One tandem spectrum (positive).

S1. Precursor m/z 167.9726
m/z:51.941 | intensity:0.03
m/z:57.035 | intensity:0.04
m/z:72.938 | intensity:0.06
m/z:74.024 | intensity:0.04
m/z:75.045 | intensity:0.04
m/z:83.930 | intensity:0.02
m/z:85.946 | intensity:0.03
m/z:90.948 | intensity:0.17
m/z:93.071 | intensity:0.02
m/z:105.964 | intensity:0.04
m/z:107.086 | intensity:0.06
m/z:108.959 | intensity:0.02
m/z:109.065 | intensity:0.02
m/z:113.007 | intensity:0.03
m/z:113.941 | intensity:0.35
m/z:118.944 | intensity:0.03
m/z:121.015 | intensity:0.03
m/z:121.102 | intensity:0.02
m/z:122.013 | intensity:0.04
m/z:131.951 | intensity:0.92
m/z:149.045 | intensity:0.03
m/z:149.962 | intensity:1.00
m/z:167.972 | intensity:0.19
Likely inorganic or metal-containing ion. tR 0.9 min.

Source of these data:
Organism or sample type: Mus musculus
MS platform: Q-Exactive
Study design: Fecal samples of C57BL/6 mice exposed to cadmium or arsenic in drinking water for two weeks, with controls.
Medium: drinking water
Method: nanoLC Q-Exactive positive DDA
Material: feces
Time: 2 weeks exposure
Strain: C57BL/6
Data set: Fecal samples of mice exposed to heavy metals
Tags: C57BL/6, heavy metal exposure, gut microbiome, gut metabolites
